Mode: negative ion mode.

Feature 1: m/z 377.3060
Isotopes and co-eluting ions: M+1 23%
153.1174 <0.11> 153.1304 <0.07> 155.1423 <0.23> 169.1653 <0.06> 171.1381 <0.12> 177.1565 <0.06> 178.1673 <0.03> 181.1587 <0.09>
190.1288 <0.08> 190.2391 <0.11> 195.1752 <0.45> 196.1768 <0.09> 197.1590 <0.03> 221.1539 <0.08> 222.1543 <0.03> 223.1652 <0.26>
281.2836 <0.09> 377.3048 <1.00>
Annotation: Best ion formula, uncertain: C24H41O3-. This scan alone may not settle the call. RT = 6.7 min Collision energy 20.

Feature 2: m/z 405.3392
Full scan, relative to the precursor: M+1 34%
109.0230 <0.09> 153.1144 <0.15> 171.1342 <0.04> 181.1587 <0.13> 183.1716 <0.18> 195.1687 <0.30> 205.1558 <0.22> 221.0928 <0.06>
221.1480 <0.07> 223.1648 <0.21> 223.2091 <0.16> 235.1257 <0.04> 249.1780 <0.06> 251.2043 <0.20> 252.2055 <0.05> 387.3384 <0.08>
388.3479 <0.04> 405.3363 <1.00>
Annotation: Best ion formula, uncertain: C26H45O3-. This scan alone may not settle the call. Some main peaks are unassigned, so the spectrum may be mixed. RT = 6.7 min Collision energy 20.

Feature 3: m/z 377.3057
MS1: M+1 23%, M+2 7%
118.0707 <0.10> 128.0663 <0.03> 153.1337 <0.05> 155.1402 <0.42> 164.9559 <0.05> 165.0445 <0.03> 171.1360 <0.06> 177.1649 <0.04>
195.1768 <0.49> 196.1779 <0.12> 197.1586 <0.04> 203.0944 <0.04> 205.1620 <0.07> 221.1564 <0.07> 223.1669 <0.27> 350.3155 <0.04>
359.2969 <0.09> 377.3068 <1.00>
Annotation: Best ion formula, uncertain: C24H41O3-. This scan alone may not settle the call. RT = 6.8 min Collision energy 20.

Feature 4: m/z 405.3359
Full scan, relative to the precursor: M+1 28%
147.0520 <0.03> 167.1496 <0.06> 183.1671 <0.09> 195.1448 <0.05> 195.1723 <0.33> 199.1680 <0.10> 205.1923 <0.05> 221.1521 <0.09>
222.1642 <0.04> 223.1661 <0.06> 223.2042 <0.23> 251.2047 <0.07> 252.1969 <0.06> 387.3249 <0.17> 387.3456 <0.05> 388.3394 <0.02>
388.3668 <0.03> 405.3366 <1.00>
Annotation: Best ion formula, uncertain: C26H45O3-. This scan alone may not settle the call. RT = 6.8 min Collision energy 20.

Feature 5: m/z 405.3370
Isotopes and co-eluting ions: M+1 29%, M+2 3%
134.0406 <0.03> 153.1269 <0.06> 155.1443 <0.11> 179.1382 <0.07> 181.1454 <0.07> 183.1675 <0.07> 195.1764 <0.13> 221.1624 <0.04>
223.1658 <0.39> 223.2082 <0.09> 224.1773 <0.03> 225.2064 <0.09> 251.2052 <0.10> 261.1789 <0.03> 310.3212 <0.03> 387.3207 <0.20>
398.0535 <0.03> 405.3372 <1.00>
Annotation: Best ion formula, uncertain: C26H45O3-. RT = 6.8 min Collision energy 20.

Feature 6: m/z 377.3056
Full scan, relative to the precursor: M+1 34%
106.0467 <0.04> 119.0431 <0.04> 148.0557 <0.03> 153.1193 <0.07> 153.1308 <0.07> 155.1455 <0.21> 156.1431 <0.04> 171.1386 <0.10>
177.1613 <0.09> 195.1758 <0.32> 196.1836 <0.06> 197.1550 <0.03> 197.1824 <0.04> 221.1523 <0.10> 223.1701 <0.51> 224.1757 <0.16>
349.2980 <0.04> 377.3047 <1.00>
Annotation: Best ion formula, uncertain: C24H41O3-. This scan alone may not settle the call. RT = 6.8 min Collision energy 20.
Assigned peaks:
- 377.3047 = C24H41O3- precursor
- 223.1701 = C14H23O2-
- 197.1550 = C12H21O2-
- 195.1758 = C13H23O-
- 171.1386 = C10H19O2-

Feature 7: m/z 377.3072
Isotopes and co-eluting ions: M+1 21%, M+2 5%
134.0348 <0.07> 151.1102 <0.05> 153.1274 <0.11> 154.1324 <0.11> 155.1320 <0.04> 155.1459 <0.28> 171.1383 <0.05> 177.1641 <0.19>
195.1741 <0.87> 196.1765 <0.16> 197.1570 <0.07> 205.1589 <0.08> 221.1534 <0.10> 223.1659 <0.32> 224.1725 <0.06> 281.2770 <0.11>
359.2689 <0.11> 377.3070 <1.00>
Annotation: Best ion formula, uncertain: C24H41O3-. This scan alone may not settle the call. RT = 6.8 min Collision energy 20.
Assigned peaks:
- 377.3070 = C24H41O3- precursor
- 221.1534 = C14H21O2-
- 205.1589 = C14H21O-
- 195.1741 = C13H23O-
- 177.1641 = C13H21-
- 171.1383 = C10H19O2-
- 153.1274 = C10H17O-

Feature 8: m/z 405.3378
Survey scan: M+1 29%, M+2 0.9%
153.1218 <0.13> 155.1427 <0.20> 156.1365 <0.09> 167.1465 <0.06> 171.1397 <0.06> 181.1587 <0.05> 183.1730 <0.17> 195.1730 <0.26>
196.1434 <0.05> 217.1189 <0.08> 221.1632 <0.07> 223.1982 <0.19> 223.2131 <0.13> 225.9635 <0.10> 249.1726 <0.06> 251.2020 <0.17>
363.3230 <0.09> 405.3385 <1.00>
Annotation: Best ion formula, uncertain: C26H45O3-. RT = 6.8 min Collision energy 20.

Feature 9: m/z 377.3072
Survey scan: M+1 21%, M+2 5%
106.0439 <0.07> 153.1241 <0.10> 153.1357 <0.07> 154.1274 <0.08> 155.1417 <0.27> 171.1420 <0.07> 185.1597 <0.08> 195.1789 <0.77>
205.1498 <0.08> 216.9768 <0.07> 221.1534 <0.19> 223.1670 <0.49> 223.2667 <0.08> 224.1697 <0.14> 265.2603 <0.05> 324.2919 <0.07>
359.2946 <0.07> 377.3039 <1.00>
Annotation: Best ion formula, uncertain: C24H41O3-. This scan alone may not settle the call. Some main peaks are unassigned, so the spectrum may be mixed. RT = 6.8 min Collision energy 20.

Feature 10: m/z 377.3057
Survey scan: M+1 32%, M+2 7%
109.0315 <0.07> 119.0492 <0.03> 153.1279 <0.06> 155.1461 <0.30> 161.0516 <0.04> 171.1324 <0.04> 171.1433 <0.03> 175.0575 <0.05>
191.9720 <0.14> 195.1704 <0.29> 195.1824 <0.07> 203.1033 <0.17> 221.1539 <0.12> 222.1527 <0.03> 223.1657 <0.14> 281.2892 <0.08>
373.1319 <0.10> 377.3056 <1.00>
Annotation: Best ion formula, uncertain: C24H41O3-. This scan alone may not settle the call. Some main peaks are unassigned, so the spectrum may be mixed. RT = 6.8 min Collision energy 20.

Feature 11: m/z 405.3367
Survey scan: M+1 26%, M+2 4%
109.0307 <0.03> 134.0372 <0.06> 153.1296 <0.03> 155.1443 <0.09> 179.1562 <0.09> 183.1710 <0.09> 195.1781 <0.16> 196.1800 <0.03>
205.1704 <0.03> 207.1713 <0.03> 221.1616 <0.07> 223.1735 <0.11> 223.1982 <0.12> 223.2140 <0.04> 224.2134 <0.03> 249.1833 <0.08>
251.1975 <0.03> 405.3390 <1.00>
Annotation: Best ion formula, uncertain: C26H45O3-. This scan alone may not settle the call. RT = 6.8 min Collision energy 20.

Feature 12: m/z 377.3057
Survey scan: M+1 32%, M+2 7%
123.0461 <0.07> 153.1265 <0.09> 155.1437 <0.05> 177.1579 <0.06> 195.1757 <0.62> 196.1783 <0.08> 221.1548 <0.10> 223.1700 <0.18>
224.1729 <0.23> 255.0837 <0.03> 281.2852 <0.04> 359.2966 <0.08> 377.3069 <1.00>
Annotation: Best ion formula, uncertain: C24H41O3-. RT = 6.8 min Collision energy 20.
Assigned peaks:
- 377.3069 = C24H41O3- precursor
- 359.2966 = C24H39O2- (loss of H2O)
- 281.2852 = C19H37O- (loss of C5H4O2)
- 223.1700 = C14H23O2-
- 221.1548 = C14H21O2-
- 195.1757 = C13H23O-
- 155.1437 = C10H19O-

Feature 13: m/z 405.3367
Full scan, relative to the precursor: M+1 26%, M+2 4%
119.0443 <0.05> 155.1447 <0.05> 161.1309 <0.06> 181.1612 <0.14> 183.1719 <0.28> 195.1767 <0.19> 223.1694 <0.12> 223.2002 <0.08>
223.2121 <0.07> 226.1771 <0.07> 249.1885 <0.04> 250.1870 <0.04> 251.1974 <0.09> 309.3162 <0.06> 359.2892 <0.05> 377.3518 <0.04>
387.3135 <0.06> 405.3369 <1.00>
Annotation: Best ion formula, uncertain: C26H45O3-. RT = 6.8 min Collision energy 20.

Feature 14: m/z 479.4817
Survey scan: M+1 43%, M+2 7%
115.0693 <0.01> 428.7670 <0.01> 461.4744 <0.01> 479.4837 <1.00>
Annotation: Best ion formula, uncertain: C32H63O2-. RT = 6.8 min Collision energy 20.

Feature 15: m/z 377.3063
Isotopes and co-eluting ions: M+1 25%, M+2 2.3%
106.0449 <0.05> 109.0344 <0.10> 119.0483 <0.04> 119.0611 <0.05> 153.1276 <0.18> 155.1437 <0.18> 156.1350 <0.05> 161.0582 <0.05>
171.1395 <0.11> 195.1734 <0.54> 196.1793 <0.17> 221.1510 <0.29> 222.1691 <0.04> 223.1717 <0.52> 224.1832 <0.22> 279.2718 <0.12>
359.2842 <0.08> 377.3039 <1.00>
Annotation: Best ion formula, uncertain: C24H41O3-. This scan alone may not settle the call. RT = 6.8 min Collision energy 20.

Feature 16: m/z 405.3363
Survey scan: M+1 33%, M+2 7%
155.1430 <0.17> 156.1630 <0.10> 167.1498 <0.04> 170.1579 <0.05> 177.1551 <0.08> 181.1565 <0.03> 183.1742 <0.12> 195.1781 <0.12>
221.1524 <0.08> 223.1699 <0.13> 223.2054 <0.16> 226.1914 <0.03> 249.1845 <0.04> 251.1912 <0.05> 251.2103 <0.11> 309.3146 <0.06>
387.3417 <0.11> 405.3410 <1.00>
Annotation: Candidate ion formulas, none certain: C26H45O3- 0.82. If C26H45O3-: peaks explained: 309.3146 C21H41O-, 249.1845 C16H25O2-, 223.2054 C15H27O-, 223.1699 C14H23O2-, 183.1742 C12H23O-, 155.1430 C10H19O-. RT = 6.8 min Collision energy 20.

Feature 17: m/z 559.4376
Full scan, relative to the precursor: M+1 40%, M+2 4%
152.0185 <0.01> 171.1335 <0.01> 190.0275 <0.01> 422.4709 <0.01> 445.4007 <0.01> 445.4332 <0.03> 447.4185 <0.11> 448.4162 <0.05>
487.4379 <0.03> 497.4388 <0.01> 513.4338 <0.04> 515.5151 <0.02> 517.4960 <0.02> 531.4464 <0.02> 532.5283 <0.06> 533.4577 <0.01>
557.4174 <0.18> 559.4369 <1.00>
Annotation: Best ion formula, uncertain: C35H59O5-. RT = 6.8 min Collision energy 20.

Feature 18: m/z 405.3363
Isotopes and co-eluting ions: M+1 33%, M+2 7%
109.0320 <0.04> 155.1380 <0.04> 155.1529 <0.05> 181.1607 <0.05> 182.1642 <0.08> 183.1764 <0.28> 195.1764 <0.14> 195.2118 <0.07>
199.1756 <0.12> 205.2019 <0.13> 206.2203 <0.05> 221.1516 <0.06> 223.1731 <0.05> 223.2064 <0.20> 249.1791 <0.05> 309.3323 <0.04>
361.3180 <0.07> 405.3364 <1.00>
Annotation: Best ion formula, uncertain: C26H45O3-. RT = 6.8 min Collision energy 20.

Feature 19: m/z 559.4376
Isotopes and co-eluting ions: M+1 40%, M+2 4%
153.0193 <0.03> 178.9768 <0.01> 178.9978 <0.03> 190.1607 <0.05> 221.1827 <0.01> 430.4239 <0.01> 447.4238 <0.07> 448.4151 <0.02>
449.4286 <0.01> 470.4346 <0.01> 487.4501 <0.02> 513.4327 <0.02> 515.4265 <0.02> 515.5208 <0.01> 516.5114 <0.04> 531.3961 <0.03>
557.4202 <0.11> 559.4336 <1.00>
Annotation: Best ion formula, uncertain: C35H59O5-. RT = 6.8 min Collision energy 20.

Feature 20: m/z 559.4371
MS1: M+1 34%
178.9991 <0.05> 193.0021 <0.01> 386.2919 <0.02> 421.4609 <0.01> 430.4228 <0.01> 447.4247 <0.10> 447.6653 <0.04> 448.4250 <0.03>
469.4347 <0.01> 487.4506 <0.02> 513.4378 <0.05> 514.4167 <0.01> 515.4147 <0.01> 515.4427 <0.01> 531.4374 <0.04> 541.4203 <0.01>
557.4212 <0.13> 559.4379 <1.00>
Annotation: Best ion formula, uncertain: C35H59O5-. RT = 6.9 min Collision energy 20.

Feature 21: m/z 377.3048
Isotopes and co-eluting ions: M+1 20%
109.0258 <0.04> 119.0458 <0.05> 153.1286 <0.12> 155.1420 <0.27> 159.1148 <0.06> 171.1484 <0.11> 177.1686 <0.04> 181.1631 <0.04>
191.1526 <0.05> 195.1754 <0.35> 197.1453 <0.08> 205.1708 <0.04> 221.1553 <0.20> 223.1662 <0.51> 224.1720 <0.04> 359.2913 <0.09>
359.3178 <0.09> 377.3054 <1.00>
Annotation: Best ion formula, uncertain: C24H41O3-. This scan alone may not settle the call. RT = 6.9 min Collision energy 20.

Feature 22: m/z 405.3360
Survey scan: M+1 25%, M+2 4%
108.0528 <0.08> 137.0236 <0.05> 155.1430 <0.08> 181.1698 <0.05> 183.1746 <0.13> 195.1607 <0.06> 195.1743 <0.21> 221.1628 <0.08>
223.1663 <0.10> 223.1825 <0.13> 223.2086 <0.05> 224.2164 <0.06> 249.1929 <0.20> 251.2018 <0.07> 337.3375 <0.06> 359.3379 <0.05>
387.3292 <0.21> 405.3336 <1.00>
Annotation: Best ion formula, uncertain: C26H45O3-. RT = 6.9 min Collision energy 20.

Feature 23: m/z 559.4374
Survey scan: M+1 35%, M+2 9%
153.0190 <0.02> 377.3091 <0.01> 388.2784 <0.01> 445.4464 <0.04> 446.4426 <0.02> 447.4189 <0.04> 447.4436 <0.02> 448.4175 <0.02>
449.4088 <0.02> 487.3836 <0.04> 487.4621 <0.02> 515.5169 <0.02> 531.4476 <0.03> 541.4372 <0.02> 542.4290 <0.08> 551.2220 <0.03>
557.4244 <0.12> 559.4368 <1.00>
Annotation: Best ion formula, uncertain: C35H59O5-. This scan alone may not settle the call. RT = 6.9 min Collision energy 20.

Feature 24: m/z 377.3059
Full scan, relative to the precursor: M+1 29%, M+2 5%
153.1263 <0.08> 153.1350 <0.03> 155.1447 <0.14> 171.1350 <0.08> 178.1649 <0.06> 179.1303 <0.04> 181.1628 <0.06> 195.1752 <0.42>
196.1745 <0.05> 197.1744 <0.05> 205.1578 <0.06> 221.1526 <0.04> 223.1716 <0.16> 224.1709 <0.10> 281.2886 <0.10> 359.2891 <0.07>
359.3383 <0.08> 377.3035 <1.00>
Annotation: Best ion formula, uncertain: C24H41O3-. RT = 6.9 min Collision energy 20.

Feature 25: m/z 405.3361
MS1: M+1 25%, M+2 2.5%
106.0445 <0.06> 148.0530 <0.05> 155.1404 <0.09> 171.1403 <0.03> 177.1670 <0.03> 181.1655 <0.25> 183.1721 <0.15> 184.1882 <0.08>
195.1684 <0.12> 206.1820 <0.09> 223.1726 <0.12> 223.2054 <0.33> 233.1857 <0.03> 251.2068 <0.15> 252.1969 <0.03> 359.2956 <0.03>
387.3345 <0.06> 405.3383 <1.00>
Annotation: Best ion formula, uncertain: C26H45O3-. This scan alone may not settle the call. RT = 6.9 min Collision energy 20.

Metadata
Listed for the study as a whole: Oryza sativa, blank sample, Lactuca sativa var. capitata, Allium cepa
Instrument: Waters Xevo G2 Q-Tof
Sample: tissue: shoot system; organism: Houttuynia cordata
Data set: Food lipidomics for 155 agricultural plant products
